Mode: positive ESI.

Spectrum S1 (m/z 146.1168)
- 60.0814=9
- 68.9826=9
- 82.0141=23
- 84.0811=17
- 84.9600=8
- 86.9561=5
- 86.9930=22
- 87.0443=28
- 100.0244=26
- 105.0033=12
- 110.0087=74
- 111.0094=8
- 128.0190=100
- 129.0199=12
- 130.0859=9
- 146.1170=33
Best ion formula, uncertain: C7H16NO2+. Some main peaks are unassigned, so the spectrum may be mixed. Elutes at 1.3 min.

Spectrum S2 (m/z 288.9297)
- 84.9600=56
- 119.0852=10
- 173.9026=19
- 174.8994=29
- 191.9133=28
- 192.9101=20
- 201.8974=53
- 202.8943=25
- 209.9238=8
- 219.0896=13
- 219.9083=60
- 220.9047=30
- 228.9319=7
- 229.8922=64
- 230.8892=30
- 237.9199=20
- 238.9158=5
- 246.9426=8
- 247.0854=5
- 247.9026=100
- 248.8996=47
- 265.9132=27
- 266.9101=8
Likely inorganic or metal-containing ion. Elutes at 1.2 min.

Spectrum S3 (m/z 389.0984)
- 104.1071=9 = C5H14NO+
- 118.0859=5 = C5H12NO2+
- 146.9719=5
- 184.0630=10 = C5H14NO4S+
- 206.0451=100
- 207.0467=10
- 221.0327=4
- 223.0635=4 = C8H15O5S+
- 239.0431=4
- 255.0150=10 = C5H12NaO8S+
- 267.0380=6
- 285.0095=4
Best ion formula, uncertain: C10H26N2NaO8S2+. Elutes at 1.6 min.

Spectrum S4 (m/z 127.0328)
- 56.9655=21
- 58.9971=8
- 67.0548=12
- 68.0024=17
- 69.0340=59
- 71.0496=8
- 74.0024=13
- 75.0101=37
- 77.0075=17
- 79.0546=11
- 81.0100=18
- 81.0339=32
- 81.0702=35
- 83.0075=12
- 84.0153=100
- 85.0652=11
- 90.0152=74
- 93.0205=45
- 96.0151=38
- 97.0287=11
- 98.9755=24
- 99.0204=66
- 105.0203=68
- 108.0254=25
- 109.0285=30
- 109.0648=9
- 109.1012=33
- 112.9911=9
By mass alone: 79.0546 C6H7+, 67.0548 C5H7+. Elutes at 1.6 min.

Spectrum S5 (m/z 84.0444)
- 56.0502=20 = C3H6N+ (loss of CO)
- 56.9653=12
- 84.0448=100 = C4H6NO+ (precursor)
The ion is C4H6NO+. A better scan would help confirm this. Elutes at 1.6 min.

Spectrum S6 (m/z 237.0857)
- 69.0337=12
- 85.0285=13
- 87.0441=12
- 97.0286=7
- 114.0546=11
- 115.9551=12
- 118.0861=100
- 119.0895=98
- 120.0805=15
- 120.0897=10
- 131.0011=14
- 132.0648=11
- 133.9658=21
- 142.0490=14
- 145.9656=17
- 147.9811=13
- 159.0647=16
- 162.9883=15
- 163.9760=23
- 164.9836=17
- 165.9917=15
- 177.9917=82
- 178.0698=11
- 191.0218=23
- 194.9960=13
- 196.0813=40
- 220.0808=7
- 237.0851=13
Best ion formula, uncertain: C11H13N2O4+. This spectrum alone may not be enough to confirm it. Elutes at 1.6 min.

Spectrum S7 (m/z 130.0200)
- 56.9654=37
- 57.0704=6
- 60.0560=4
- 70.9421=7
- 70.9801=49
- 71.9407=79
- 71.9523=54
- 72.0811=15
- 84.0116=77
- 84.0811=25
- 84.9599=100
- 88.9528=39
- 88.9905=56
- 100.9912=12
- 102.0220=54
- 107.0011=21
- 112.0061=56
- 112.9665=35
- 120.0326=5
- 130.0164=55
Unknown. Elutes at 1.2 min.

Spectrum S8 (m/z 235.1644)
- 118.0862=100 = C5H12NO2+
- 166.0719=11
Best ion formula, uncertain: C10H23N2O4+. Likely class: Carboxylic acids and derivatives. Elutes at 1.6 min.

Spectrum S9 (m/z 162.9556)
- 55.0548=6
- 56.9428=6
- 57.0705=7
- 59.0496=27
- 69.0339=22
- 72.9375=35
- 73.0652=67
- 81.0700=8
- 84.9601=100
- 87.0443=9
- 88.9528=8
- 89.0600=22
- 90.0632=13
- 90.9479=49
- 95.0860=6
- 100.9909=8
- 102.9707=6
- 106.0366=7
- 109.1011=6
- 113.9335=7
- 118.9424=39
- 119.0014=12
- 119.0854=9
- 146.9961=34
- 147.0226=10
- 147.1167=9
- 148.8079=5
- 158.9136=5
Not annotated. Elutes at 0.6 min.

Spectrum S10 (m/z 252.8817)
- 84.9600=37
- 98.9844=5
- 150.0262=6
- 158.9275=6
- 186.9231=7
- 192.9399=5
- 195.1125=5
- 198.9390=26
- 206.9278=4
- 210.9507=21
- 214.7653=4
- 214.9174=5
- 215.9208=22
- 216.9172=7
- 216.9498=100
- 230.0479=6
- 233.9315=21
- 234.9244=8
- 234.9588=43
Likely inorganic or metal-containing ion. Elutes at 1.3 min.

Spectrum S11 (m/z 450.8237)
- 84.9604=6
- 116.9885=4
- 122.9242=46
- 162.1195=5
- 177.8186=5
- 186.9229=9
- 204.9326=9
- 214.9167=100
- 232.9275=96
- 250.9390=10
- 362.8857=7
Likely inorganic or metal-containing ion. Elutes at 1.2 min.

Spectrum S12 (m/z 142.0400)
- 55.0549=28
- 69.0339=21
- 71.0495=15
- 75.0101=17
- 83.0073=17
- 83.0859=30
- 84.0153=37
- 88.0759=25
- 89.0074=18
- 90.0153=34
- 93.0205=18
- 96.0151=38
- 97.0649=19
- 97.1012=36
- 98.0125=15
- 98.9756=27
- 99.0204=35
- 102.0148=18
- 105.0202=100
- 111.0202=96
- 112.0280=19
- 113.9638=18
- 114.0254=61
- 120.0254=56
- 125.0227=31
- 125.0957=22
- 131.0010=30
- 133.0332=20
No confident match or formula. Elutes at 1.6 min.

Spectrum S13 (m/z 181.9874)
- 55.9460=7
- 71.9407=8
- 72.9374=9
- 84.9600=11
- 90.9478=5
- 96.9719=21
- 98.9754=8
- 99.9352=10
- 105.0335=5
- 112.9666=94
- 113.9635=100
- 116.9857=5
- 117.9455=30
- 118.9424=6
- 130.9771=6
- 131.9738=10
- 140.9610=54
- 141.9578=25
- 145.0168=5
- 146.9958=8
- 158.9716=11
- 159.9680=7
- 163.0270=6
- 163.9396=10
Likely inorganic or metal-containing ion. Elutes at 1.2 min.

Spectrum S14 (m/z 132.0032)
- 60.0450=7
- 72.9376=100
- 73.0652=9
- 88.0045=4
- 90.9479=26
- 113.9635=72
Unknown. Elutes at 1.0 min.

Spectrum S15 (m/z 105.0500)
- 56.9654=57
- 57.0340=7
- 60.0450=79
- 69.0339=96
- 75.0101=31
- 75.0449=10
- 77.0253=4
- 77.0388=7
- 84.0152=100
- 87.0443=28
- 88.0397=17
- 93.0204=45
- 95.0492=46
No confident match or formula. Elutes at 1.6 min.

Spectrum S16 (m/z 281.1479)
- 60.0814=2 = C3H10N+
- 107.0491=1 = C7H7O+
- 134.0600=2 = C8H8NO+
- 149.0230=2 = C8H5O3+
- 150.0264=3
- 176.0703=1 = C10H10NO2+
- 221.0182=1
- 235.1434=19 = C13H19N2O2+ (loss of CH2O2)
- 236.1452=2
- 281.1486=100 = C14H21N2O4+ (precursor)
Best ion formula, uncertain: C14H21N2O4+. Elutes at 1.6 min.

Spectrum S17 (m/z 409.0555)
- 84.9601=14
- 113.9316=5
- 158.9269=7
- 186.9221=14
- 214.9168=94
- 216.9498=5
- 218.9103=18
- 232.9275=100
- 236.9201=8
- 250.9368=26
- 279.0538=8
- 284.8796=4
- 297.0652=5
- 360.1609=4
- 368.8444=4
Likely inorganic or metal-containing ion. Elutes at 1.2 min.

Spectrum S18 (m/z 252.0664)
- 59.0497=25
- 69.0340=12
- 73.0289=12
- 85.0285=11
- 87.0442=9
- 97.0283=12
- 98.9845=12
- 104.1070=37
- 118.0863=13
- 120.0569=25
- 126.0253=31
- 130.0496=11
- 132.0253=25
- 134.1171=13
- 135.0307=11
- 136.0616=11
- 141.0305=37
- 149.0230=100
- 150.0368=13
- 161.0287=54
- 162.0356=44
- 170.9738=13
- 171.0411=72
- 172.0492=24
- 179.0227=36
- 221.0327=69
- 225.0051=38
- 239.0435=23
By mass alone: 130.0496 C5H8NO3+, 118.0863 C5H12NO2+, 104.1070 C5H14NO+, 87.0442 C4H7O2+, 85.0285 C4H5O2+, 73.0289 C3H5O2+, 69.0340 C4H5O+, 59.0497 C3H7O+. Often a marker: 104.1070 (choline); isomers are possible. Elutes at 1.5 min.

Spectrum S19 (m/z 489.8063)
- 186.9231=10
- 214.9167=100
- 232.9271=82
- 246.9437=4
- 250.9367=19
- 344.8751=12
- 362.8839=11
Likely inorganic or metal-containing ion. Elutes at 1.2 min.

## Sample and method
The study covers: Bacteria, Fungi
Instrument: Q Exactive Plus
Run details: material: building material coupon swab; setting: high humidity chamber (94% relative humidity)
Title: Microbial and metabolic succession on common building materials under high humidity conditions
Accession: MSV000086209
